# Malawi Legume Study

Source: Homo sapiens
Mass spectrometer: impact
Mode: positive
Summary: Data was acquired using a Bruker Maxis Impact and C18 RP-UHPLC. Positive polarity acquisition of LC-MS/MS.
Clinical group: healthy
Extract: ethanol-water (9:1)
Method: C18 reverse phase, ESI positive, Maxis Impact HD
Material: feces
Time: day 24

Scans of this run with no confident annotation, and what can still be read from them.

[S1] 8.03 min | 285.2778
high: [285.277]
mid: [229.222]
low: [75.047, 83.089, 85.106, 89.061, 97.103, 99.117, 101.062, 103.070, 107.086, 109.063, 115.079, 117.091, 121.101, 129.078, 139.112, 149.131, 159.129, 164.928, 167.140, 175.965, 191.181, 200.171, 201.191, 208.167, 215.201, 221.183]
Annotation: Fragments: 139.112 C9H15O+, 117.091 C6H13O2+. Tentative composition C18H37O2+.

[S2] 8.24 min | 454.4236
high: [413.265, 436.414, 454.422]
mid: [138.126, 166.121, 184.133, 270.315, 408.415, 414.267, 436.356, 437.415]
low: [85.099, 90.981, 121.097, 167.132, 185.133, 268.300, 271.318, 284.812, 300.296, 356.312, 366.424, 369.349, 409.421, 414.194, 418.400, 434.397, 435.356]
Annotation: Tentative composition C28H56NO3+. This scan alone may not settle the call.

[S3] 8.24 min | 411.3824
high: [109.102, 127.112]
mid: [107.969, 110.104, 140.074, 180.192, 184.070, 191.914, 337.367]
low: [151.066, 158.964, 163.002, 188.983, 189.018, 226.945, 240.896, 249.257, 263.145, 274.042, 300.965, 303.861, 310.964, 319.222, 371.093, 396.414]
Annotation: Fragments: 127.112 C8H15O+, 109.102 C8H13+. Tentative composition C26H51O3+. Likely class: Fatty Acyls.
Ranked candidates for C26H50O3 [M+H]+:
  4-(oxolan-2-yl)butan-2-yl octadecanoate, CCCCCCCCCCCCCCCCCC(=O)OC(C)CCC1CCCO1 0.10
  6-(oxiran-2-yl)hexyl octadecanoate, CCCCCCCCCCCCCCCCCC(=O)OCCCCCCC1CO1 0.07
  other 0.83

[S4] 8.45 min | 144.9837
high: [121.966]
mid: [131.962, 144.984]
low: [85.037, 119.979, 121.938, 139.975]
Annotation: Tentative composition C5H2N2NaS+. This scan alone may not settle the call. Some main peaks are unassigned, so the spectrum may be mixed.

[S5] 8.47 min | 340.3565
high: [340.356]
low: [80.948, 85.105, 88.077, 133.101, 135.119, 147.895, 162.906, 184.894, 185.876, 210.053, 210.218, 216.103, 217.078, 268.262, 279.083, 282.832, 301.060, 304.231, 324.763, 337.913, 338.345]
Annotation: Tentative composition C22H46NO+. This scan alone may not settle the call.

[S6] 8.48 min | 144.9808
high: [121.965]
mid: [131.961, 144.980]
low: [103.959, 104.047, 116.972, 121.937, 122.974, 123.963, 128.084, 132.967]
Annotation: Likely inorganic or metal-containing ion.

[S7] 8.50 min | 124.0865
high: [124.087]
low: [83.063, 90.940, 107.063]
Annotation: The ion is C6H10N3+.

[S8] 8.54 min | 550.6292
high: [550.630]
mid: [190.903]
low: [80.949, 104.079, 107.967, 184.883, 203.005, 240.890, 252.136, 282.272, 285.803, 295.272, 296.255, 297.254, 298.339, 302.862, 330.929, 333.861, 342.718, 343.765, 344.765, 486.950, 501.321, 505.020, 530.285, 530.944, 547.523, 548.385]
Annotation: Tentative composition C38H80N+.
